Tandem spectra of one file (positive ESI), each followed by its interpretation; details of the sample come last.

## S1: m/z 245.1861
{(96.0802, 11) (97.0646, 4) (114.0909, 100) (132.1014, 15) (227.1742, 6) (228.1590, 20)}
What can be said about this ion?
[M+H]+ of C12H24N2O3, probably N-(6-aminohexanoyl)-6-aminohexanoic acid, NCCCCCC(=O)NCCCCCC(=O)O. (p = 0.74). RT = 4.3 min.
Peak formulas, by exact mass: 228.1590 C12H22NO3+ (loss of NH3); 227.1742 C12H23N2O2+ (loss of H2O); 132.1014 C6H14NO2+ (*NCCCCCC(=O)O); 114.0909 C6H12NO+ (*C(=O)CCCCCN); 96.0802 C6H10N+ (loss of C6H15NO3)
Possible structures for C12H24N2O3 [M+H]+ (probability): 74% N-(6-aminohexanoyl)-6-aminohexanoic acid, NCCCCCC(=O)NCCCCCC(=O)O; 26% other

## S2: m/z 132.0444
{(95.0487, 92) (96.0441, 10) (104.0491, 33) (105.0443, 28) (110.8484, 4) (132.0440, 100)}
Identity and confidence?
Ion C8H6NO+, likely [M+H]+ of C8H5NO; structure open. RT = 4.3 min

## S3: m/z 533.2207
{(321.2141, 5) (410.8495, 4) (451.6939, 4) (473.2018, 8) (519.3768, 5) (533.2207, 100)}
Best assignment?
Best ion formula, uncertain: C22H38NaO13+. A better scan would help confirm this. RT = 4.5 min

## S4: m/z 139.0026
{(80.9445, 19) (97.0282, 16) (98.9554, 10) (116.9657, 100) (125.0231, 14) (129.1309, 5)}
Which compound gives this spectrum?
Reads as inorganic or metal-containing ion. (p = 0.80). RT = 4.5 min

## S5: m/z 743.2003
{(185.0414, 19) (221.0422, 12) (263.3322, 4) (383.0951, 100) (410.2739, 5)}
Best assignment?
Best ion formula, uncertain: C30H40NaO20+. (p = 0.90). RT = 4.6 min.
Peak formulas, by exact mass: 383.0951 C17H19O10+; 221.0422 C9H10NaO5+; 185.0414 C6H10NaO5+

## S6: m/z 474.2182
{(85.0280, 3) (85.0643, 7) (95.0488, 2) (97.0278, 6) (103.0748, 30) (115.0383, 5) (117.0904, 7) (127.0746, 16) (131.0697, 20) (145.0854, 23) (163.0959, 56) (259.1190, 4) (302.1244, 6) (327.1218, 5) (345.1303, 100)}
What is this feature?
Ion C18H36NO13+, likely [M+NH4]+ of C18H32O13; structure open. (p = 0.96). RT = 5.1 min.
Peak formulas, by exact mass: 163.0959 C7H15O4+; 145.0854 C7H13O3+; 131.0697 C6H11O3+; 127.0746 C7H11O2+; 117.0904 C6H13O2+; 115.0383 C5H7O3+; 103.0748 C5H11O2+; 97.0278 C5H5O2+; 85.0643 C5H9O+

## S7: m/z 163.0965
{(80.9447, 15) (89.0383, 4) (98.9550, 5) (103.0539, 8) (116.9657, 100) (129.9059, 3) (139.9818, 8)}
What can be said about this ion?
Reads as inorganic or metal-containing ion. (p = 0.80). RT = 5.1 min

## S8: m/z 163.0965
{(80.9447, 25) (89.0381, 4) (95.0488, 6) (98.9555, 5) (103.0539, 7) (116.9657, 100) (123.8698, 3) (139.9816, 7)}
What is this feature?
Reads as inorganic or metal-containing ion. (p = 0.80). RT = 5.1 min

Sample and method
Sample origin: Sorghum bicolor
Instrument: Orbitrap Fusion
Study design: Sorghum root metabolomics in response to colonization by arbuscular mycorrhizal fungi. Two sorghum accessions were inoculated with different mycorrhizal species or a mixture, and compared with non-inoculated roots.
This injection: material: root; strain: accession PI29; method: HSS T3 reversed-phase LC, positive ESI, Orbitrap Fusion
Data set: Sorghum Root Metabolomics
Tags: Sorghum, root, plant
